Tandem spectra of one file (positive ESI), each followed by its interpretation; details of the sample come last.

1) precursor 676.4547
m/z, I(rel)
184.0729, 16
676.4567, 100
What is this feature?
Likely formula C35H66NO9P ([M+H]+, ion C35H67NO9P+). Likely class: Glycerophospholipids. This scan alone may not settle the call. Observed at 2.4 min.
Peaks: m/z 676.4567 precursor; m/z 184.0729 C5H15NO4P+

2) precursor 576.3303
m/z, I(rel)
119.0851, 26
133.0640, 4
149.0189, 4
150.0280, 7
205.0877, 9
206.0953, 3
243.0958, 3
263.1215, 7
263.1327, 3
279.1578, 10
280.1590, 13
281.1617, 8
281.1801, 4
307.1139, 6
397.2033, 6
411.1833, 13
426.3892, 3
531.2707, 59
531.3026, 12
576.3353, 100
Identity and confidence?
Precursor loses C2H7N to 531.2707. By mass alone: 119.0851 C9H11+. Observed at 2.4 min.

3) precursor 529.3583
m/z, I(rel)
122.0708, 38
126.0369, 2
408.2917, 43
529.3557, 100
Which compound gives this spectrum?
Likely formula C30H49N4O2S ([M]+, ion C30H49N4O2S+). Likely class: Diazines. Observed at 1.8 min.
Peaks: m/z 529.3557 precursor; m/z 126.0369 C6H8NS+; m/z 122.0708 C6H8N3+
Chance of each structure for C30H49N4O2S [M]+: CCCCCCCCC=CCCCCCCCC(=O)OCCc1sc[n+](Cc2cnc(C)nc2N)c1C (in silico): 0.14; none of these: 0.86

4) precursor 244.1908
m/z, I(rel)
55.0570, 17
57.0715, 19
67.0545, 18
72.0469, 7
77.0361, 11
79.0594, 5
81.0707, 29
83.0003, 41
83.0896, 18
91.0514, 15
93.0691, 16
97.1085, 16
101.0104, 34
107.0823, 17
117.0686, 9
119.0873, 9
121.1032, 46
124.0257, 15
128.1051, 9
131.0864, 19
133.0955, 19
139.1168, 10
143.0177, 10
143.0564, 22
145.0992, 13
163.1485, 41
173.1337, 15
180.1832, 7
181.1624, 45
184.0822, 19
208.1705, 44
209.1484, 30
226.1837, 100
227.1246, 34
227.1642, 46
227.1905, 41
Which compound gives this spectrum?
Precursor loses NH3 to 227.1642, 2 H2O to 208.1705. By mass alone: 81.0707 C6H9+, 67.0545 C5H7+. Observed at 3.0 min.

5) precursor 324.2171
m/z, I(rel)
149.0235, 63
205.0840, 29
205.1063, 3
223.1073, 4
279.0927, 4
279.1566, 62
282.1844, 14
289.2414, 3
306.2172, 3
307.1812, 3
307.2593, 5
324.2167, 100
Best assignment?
Ion formula probably C18H30NO4+. This scan alone may not settle the call. Observed at 3.0 min.

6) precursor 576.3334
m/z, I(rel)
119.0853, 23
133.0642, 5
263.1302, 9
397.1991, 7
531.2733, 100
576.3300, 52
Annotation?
Precursor loses C2H7N to 531.2733. By mass alone: 119.0853 C9H11+. Observed at 3.0 min.

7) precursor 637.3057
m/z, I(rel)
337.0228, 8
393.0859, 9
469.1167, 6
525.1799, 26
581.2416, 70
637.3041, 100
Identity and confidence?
Ion formula probably C33H51O8P2+. This ion alone may not settle the call. Observed at 2.5 min.
Peaks: m/z 637.3041 precursor; m/z 581.2416 C29H43O8P2+; m/z 525.1799 C25H35O8P2+; m/z 469.1167 C21H27O8P2+; m/z 393.0859 C15H23O8P2+; m/z 337.0228 C11H15O8P2+

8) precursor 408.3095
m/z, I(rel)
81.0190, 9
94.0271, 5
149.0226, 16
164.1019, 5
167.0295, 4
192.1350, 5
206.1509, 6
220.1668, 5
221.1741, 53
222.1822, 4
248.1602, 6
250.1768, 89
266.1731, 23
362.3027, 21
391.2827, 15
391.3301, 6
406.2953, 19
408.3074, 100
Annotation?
Precursor loses NH3 to 391.2827, CH2O2 to 362.3027. Observed at 3.0 min.

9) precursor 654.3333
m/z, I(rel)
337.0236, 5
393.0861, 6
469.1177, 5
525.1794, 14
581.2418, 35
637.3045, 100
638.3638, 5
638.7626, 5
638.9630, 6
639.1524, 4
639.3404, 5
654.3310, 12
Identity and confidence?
[M+NH4]+ of C33H50O8P2; best candidate, uncertain: CC(C)(C)c1ccc(OP2(=O)OCC3(CO2)COP(=O)(Oc2ccc(C(C)(C)C)cc2C(C)(C)C)OC3)c(C(C)(C)C)c1. Observed at 2.7 min.
Peaks: m/z 654.3310 precursor; m/z 637.3045 C33H51O8P2+; m/z 581.2418 C29H43O8P2+; m/z 525.1794 C25H35O8P2+; m/z 469.1177 C21H27O8P2+; m/z 393.0861 C15H23O8P2+; m/z 337.0236 C11H15O8P2+
Chance of each structure for C33H50O8P2 [M+NH4]+: CC(C)(C)c1ccc(OP2(=O)OCC3(CO2)COP(=O)(Oc2ccc(C(C)(C)C)cc2C(C)(C)C)OC3)c(C(C)(C)C)c1: 0.63; none of these: 0.37

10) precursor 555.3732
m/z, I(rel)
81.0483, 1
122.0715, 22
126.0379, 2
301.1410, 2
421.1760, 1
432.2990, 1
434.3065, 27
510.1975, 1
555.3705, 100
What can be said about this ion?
Ion formula probably C32H51N4O2S+. Likely class: Diazines. Observed at 2.1 min.
Peaks: m/z 555.3705 precursor; m/z 432.2990 C28H38N3O+; m/z 126.0379 C6H8NS+; m/z 122.0715 C6H8N3+
Chance of each structure for C32H51N4O2S [M]+: CCCCCC=CCC=CCCCCCCCCCC(=O)OCCc1sc[n+](Cc2cnc(C)nc2N)c1C (in silico): 0.11; CCCCCC=CCC=CCCCCCCCCCC(=O)Nc1nc(C)ncc1C[n+]1csc(CCO)c1C (in silico): 0.04; none of these: 0.85

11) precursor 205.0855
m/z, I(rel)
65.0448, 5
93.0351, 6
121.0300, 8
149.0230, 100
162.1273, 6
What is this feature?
Likely Monobutyl phthalate, CCCCOC(=O)c1ccccc1C(=O)O (C12H14O4, [M+H-H2O]+). Likely class: Benzene and substituted derivatives. This scan alone may not settle the call. Observed at 3.0 min.
Peaks: m/z 149.0230 C8H5O3+ (*C(=O)c1ccccc1C(=O)O)
Chance of each structure for C12H14O4 [M+H-H2O]+: Monobutyl phthalate, CCCCOC(=O)c1ccccc1C(=O)O: 0.74; none of these: 0.26

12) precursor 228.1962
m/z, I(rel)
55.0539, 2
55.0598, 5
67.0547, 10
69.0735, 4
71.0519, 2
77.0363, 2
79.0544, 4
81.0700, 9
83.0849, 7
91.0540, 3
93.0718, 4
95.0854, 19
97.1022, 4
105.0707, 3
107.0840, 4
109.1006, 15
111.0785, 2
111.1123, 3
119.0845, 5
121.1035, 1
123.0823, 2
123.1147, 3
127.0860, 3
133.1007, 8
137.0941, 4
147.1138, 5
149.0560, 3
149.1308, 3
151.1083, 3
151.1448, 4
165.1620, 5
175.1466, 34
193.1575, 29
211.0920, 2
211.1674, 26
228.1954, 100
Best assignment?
Composition C13H26NO2+; not identified further. Observed at 3.0 min.
Peaks: m/z 228.1954 precursor; m/z 193.1575 C13H21O+; m/z 133.1007 C10H13+; m/z 119.0845 C9H11+; m/z 109.1006 C8H13+; m/z 105.0707 C8H9+; m/z 97.1022 C7H13+; m/z 95.0854 C7H11+; m/z 91.0540 C7H7+; m/z 83.0849 C6H11+; m/z 81.0700 C6H9+; m/z 79.0544 C6H7+; m/z 67.0547 C5H7+; m/z 55.0539 C4H7+

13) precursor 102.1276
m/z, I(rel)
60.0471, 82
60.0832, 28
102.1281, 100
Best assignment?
Ion formula probably C6H16N+. Observed at 3.1 min.

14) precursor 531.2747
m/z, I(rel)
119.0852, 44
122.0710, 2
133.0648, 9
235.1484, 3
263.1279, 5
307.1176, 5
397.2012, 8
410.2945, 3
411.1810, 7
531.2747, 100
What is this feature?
Ion formula probably C33H39O6+. This ion alone may not settle the call. Observed at 2.1 min.
Peaks: m/z 531.2747 precursor; m/z 411.1810 C24H27O6+; m/z 397.2012 C24H29O5+; m/z 307.1176 C16H19O6+; m/z 263.1279 C15H19O4+; m/z 235.1484 C18H19+; m/z 133.0648 C9H9O+; m/z 119.0852 C9H11+

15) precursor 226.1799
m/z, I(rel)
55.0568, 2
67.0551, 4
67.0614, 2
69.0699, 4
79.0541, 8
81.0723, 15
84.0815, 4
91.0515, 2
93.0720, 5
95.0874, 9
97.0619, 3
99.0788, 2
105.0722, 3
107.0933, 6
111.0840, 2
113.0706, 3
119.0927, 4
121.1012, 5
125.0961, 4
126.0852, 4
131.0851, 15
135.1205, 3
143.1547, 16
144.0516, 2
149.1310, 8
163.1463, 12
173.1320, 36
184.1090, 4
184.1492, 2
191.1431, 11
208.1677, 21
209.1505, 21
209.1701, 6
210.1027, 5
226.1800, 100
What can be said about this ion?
Composition C13H24NO2+; not identified further. Observed at 3.0 min.

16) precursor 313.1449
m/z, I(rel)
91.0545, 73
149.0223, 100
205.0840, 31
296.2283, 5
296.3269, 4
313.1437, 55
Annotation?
Likely Benzyl butyl phthalate, CCCCOC(=O)c1ccccc1C(=O)OCc1ccccc1 or a close isomer (C19H20O4, [M+H]+). This scan alone may not settle the call. Observed at 2.9 min.
Peaks: m/z 313.1437 precursor; m/z 149.0223 C8H5O3+; m/z 91.0545 C7H7+
Chance of each structure for C19H20O4 [M+H]+: Benzyl butyl phthalate, CCCCOC(=O)c1ccccc1C(=O)OCc1ccccc1: 0.73; none of these: 0.27

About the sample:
Organism or sample type: Homo sapiens
Material: HuH-7_Lok liver cell line cells
Genotype: vector control
Treatment: BSA-oleate
Medium: delipidated serum DMEM
Strain: HuH-7_Lok
Dose: 200 µM oleate for 24 h
Dataset: Metabolomics Workbench ST000679 - GNPS - Functional genomics study on Non Alcoholic fatty liver disease (NAFLD) - part II
Tags: Metabolomics Workbench, ST000679, MS analysis
